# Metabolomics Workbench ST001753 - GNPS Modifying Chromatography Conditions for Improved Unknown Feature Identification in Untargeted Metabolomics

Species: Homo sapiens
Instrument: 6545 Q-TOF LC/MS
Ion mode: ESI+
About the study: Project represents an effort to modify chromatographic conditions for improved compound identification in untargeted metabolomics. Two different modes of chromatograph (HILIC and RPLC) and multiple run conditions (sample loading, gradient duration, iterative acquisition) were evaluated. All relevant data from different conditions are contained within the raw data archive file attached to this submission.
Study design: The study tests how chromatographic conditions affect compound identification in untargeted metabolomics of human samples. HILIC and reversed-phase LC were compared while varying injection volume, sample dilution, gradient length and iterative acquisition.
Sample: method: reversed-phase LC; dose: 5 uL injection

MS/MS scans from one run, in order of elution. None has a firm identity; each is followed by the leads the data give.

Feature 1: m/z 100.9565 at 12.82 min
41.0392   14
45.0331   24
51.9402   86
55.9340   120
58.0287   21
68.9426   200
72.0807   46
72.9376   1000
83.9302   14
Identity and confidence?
Reads as inorganic or metal-containing ion. (p = 0.80)

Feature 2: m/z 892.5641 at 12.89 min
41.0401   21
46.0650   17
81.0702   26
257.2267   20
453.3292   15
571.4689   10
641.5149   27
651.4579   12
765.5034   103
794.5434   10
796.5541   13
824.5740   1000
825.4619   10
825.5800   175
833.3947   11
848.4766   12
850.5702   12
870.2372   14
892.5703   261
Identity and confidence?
Tentative composition C47H84NNaO11P+. This ion alone may not settle the call. (p = 0.57)

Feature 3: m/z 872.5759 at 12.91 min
86.0968   60 = C5H12N+
87.0994   6
467.6945   6
689.5101   76
804.5393   10
807.4504   5
813.5021   143 = C45H75NaO9P+
814.5032   26
856.9466   6
872.5752   1000 = C48H84NNaO9P+ (precursor)
Annotation?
Probably PC 40:6;O, C48H84NO9P, as [M+Na]+. This ion alone may not settle the call. (p = 0.80)

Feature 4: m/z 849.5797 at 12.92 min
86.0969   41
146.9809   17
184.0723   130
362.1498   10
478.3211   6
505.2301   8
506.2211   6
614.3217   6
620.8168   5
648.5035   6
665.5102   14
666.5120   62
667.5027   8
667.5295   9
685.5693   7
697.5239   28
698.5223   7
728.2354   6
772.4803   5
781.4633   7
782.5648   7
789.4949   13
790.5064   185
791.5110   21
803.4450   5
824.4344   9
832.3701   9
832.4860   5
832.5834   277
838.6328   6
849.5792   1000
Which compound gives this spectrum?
Tentative composition C46H84NNaO9P+. The selected precursor is its M+1 isotope peak. (p = 0.55)

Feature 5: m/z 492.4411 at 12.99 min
46.0653   492 = C2H8N+
57.0667   16
68.0496   45 = C4H6N+
71.0841   51
74.0963   116 = C4H12N+
93.0688   59 = C7H9+
95.0854   68 = C7H11+
125.1336   46
149.0242   42
158.0028   26
165.0869   48
174.9174   26
183.0183   46
211.2030   43
224.2364   43 = C15H30N+
236.1986   85
236.2365   1000 = C16H30N+
237.2413   30
239.9450   43
252.2693   51
254.2444   106
256.2676   71
257.9905   17
264.2673   333 = C18H34N+
294.0171   33
303.2385   35
346.0174   13
353.8193   21
382.2042   52
398.8595   20
405.0811   16
419.3513   24
427.6890   30
427.8159   69
428.8166   24
463.4734   16
Which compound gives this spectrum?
Tentative composition C31H58NO3+. (p = 0.75)

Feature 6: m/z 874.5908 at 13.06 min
55.0545   58 = C4H7+
86.0966   128 = C5H12N+
351.2248   13
373.1424   60 = C24H21O4+
502.3158   19 = C29H44NO6+
506.3701   9 = C28H54NNaO3P+
573.2745   27
664.4508   10
688.6318   19
691.5266   102
697.5099   9
721.5007   18
723.5367   49
724.5416   27
728.4634   23 = C40H68NNaO7P+
739.5098   15
750.0194   34
750.5020   40
782.9598   49
783.4938   13
791.5152   47 = C43H77NaO9P+
806.4481   26
806.5650   10
806.9903   15
815.5175   121 = C45H77NaO9P+
816.4573   13
816.5315   17
819.9000   18
823.4744   16
825.4409   11
828.4172   31
829.2339   38
829.5031   19
851.4500   41
856.5096   21
874.5891   1000 = C48H86NNaO9P+ (precursor)
What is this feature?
A weak lead: PC 40:5;O, C48H86NO9P, [M+Na]+. (p = 0.58)

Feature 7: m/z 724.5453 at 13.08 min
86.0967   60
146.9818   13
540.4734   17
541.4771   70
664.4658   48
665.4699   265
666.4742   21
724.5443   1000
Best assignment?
Mass differences fit C3H9N to 665.4699. Fragments with one fitting formula: 86.0967 C5H12N+. Commonly read as 86.0967 (leucine or isoleucine immonium), though other structures fit.

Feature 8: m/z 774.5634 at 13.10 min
59.0727   15
86.0967   33
90.9759   18
93.0687   18
98.9816   14
146.9805   16
184.0735   1000 = C5H15NO4P+
237.0753   17
480.7805   13
489.2267   16
609.8809   15
646.8941   29
647.8411   17
657.9521   10
707.5131   11
723.5418   21
724.5273   13
756.5539   16
759.5588   13
766.3712   13
774.5630   799 = C42H81NO9P+ (precursor)
Annotation?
Ion C42H81NO9P+, likely [M+H]+ of C42H80NO9P; structure open. Likely class: Glycerophospholipids. (p = 0.81)

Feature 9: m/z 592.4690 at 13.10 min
46.0648   21
56.0541   6
74.0967   21
86.0965   42 = C5H12N+
104.1068   556 = C5H14NO+
105.1100   21
127.1447   30
138.8375   10
162.0596   36
165.0896   38
166.0930   25
167.0957   20
184.0733   18
193.0782   27
199.0195   19
208.2134   34
308.0307   8
309.0160   29
320.8622   16
337.1635   20
342.2887   33
386.8572   11
388.9783   16
456.8507   14
457.3177   10
463.1903   21
508.9958   11
518.4407   7
557.4659   11
562.3959   20
574.4628   11
592.4683   1000 = C32H67NO6P+ (precursor)
Best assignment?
Probably LPC O-24:1, C32H66NO6P, as [M+H]+. (p = 0.75)

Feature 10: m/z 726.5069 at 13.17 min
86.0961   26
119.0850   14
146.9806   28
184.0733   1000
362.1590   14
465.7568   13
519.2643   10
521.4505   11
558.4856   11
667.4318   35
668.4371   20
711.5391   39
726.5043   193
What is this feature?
Tentative composition C38H74NNaO8P+. This ion alone may not settle the call. (p = 0.88)

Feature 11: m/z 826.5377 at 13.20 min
86.0968   46 = C5H12N+
104.1067   7
146.9837   15
184.0725   316
185.0774   11
189.1635   8
293.0073   5
329.1147   6
377.6539   5
439.2243   6
489.2423   5
523.4828   12
524.3691   25
525.3748   8
621.4762   7
643.4697   102
644.4709   14
711.5420   16
712.5425   8
717.4434   5
740.5209   7
746.9900   9
758.4803   12
767.4596   155 = C43H69NaO8P+
768.4643   39
777.4779   12
777.5267   14
794.4506   11
802.5367   11
803.5330   6
808.5830   416
808.6822   5
809.5868   118
811.4788   5
826.5352   1000 = C46H78NNaO8P+ (precursor)
Annotation?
Composition C46H78NNaO8P+; not identified further. A better scan would help confirm this. (p = 0.93)

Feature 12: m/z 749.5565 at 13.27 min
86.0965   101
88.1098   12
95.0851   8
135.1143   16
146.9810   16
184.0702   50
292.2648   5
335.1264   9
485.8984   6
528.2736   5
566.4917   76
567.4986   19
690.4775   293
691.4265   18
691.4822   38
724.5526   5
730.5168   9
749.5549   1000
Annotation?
Composition C41H79N2NaO6P+; not identified further.

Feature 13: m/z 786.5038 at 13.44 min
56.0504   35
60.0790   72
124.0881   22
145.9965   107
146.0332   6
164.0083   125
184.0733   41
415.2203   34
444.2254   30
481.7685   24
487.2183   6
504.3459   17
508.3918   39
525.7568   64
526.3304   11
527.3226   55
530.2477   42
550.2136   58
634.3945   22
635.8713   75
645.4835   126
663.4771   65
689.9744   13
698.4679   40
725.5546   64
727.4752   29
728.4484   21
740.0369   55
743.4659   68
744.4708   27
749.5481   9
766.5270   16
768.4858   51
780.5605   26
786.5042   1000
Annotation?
Tentative composition C43H74NNaO8P+.

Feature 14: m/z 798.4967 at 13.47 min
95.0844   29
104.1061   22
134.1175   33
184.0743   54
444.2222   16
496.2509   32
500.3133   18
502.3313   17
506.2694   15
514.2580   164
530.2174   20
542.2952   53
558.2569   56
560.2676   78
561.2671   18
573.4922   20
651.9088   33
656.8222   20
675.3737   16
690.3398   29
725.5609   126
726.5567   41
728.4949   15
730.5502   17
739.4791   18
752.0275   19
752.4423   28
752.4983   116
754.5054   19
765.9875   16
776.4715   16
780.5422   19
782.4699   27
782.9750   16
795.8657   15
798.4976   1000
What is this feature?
Mass differences fit CO2 to 754.5054. Fragments with one fitting formula: 134.1175 C6H16NO2+, 104.1061 C5H14NO+.

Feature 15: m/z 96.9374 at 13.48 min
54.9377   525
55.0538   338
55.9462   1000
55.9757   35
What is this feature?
Reads as inorganic or metal-containing ion. (p = 0.65)

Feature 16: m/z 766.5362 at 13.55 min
81.0700   8 = C6H9+
86.0960   64 = C5H12N+
95.0855   8 = C7H11+
117.0673   6
119.0827   5
146.9811   62 = C2H5NaO4P+
149.1310   6
184.0719   21
339.2884   7 = C21H39O3+
545.4494   6
561.4823   19 = C34H66NaO4+
562.4885   5
583.4688   58
584.4689   14
625.5165   160
626.5225   31
667.4860   8
669.4462   21
707.4615   130 = C38H69NaO8P+
708.4661   19
725.5571   9
726.5593   15
727.5638   21
728.5160   113 = C38H76NNaO8P+
729.5214   48
743.4918   6
745.4761   20
746.4811   11
766.5341   1000 = C41H78NNaO8P+ (precursor)
Annotation?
Tentative composition C41H78NNaO8P+. Likely class: Glycerophospholipids. (p = 0.75)
